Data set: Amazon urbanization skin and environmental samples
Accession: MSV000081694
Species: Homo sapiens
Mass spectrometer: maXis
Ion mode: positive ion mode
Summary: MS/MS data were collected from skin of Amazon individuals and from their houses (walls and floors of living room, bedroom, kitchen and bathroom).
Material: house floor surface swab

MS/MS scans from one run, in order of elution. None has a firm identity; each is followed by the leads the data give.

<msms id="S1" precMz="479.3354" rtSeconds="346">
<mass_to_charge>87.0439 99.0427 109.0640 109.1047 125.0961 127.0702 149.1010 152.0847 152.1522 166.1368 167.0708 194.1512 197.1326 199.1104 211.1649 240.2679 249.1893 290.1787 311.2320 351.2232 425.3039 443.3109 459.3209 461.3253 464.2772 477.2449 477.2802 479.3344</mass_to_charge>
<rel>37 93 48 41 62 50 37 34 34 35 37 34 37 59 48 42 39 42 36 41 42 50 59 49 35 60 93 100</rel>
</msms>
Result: Losses from the precursor: H2O to 461.3253, 3 H2O to 425.3039. Best ion formula, uncertain: C28H47O6+. The call may need more than this one scan.

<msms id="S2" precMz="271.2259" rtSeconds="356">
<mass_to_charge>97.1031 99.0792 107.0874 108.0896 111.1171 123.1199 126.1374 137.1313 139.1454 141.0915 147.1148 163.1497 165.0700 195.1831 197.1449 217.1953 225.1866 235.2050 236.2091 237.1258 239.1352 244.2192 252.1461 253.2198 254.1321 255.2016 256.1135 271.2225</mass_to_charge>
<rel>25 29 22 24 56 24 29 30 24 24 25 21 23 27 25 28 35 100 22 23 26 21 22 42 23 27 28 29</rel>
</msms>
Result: Losses from the precursor: 2 H2O to 235.2050, 3 H2O to 217.1953. Best ion formula, uncertain: C16H31O3+. Some main peaks are unassigned, so the spectrum may be mixed.

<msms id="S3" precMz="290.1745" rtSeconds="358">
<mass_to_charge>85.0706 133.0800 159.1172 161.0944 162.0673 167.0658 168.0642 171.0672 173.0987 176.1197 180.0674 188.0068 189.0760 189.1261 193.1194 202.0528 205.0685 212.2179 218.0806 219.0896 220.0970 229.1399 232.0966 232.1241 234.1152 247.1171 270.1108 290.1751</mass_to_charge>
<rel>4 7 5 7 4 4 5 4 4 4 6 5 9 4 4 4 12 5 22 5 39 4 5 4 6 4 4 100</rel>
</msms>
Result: Small ions: 159.1172 C12H15+. Formula candidates: C17H24NO3+, score 0.16. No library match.

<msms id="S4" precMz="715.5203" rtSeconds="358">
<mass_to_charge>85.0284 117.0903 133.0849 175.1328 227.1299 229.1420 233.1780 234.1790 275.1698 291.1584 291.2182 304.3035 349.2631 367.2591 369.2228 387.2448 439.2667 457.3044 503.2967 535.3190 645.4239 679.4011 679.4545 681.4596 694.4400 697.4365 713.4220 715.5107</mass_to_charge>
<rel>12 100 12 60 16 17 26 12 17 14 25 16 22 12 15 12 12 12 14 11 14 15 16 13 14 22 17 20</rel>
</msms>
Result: Assigned ions: 291.2182 C15H31O5+, 291.1584 C17H23O4+, 229.1420 C12H21O4+, 175.1328 C9H19O3+, 133.0849 C6H13O3+, 117.0903 C6H13O2+. Best ion formula, uncertain: C36H75O13+.

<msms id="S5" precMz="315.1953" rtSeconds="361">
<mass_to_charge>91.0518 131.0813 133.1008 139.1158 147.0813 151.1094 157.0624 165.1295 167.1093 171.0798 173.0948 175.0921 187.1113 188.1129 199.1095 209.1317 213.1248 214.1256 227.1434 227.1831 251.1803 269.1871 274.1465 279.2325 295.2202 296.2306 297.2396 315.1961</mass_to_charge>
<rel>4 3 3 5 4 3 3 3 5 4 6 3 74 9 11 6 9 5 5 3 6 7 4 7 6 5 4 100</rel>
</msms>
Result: Formula candidates: C20H27O3+, score 0.69. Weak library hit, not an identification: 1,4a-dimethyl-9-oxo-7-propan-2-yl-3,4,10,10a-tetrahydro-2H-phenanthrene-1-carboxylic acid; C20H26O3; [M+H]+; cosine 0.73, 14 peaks.

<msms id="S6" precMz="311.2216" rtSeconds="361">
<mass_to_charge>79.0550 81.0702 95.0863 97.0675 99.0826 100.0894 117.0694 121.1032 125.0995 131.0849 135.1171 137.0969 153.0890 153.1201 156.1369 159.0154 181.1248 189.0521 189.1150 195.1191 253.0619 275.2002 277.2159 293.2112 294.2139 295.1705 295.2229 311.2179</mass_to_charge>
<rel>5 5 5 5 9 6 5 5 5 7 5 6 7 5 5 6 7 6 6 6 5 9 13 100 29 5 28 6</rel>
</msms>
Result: Losses from the precursor: H2O to 293.2112. Peaks explained: 293.2112 C18H29O3+, 275.2002 C18H27O2+, 137.0969 C9H13O+, 131.0849 C10H11+. Ion C18H31O4+, likely [M+H]+ of C18H30O4; structure open.
Ranked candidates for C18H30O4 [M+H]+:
0.11 Plymuthipyranone B, CCCCCCCCCC1CC(=O)C(=C(O)CCC)C(=O)O1
0.04 3-(1-hydroxyoctylidene)-6-pentyloxane-2,4-dione, CCCCCCCC(O)=C1C(=O)CC(CCCCC)OC1=O
0.85 something else

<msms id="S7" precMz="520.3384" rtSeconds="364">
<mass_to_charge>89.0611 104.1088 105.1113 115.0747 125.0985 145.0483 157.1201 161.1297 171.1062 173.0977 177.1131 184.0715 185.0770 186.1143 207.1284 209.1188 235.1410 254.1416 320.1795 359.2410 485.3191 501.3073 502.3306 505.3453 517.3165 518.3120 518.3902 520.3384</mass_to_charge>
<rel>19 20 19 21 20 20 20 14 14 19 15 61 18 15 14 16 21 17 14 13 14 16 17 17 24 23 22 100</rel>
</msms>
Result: Ion formula C26H51NO7P+; adduct and structure open. A better scan would help confirm this.

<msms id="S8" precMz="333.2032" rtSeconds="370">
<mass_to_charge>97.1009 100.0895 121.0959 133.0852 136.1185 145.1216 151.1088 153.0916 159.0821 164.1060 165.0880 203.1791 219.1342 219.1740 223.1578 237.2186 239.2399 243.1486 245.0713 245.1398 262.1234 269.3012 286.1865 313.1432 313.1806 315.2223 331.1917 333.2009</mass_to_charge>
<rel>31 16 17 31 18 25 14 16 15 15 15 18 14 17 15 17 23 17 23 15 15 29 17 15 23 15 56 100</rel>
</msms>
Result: Best ion formula, uncertain: C18H30NaO4+. This ion alone may not settle the call. Some main peaks are unassigned, so the spectrum may be mixed.
